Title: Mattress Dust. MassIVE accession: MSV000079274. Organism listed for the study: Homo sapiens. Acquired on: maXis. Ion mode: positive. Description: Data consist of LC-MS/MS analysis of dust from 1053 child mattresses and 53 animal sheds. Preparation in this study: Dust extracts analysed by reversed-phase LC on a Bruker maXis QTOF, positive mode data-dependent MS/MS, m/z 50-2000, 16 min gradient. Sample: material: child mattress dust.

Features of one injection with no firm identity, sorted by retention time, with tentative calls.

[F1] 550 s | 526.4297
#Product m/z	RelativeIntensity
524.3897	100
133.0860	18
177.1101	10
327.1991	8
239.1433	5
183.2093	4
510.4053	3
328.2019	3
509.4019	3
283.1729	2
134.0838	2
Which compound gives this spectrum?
C27H60NO8+; most likely C27H56O8 as [M+NH4]+. No structure assigned. Some main peaks are unassigned, so the spectrum may be mixed.

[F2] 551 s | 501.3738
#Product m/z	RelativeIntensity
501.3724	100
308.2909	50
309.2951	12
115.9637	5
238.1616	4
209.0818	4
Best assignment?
Ion formula probably C26H54NaO7+. Another ion of the same compound would help confirm this.

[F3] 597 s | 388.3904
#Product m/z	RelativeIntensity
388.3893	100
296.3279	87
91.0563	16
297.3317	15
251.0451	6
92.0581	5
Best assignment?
N-Benzyldimethylstearyl ammonium, CCCCCCCCCCCCCCCCCC[N+](C)(C)Cc1ccccc1 or a close isomer (C27H50N, [M]+). Class: Benzene and substituted derivatives. A better scan would help confirm this.
Ranked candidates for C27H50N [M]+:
- N-Benzyldimethylstearyl ammonium, CCCCCCCCCCCCCCCCCC[N+](C)(C)Cc1ccccc1 0.92
- not listed 0.08
Peak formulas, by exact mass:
- 296.3279 C20H42N+ loss of C7H8
- 388.3893 C27H50N+ (precursor)

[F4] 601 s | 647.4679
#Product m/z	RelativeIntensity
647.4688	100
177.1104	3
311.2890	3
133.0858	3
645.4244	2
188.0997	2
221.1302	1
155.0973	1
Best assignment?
Ion formula probably C33H68NaO10+. A better scan would help confirm this.

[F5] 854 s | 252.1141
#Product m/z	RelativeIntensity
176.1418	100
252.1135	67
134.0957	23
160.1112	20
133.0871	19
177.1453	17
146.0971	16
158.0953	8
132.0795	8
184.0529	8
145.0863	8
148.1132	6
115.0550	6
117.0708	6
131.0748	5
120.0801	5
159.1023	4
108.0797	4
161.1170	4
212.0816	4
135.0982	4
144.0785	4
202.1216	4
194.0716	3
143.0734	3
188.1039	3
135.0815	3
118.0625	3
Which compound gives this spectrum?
Formula candidates: C14H19ClNO+ (80% of fragment height).

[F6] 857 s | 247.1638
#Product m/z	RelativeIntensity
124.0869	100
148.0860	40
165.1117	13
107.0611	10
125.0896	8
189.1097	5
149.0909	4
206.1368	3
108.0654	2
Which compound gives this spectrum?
Ion formula probably C12H19N6+.
Peak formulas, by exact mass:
- 107.0611 C6H7N2+
- 124.0869 C6H10N3+
- 148.0860 C8H10N3+ loss of C4H9N3
- 165.1117 C8H13N4+ loss of C4H6N2
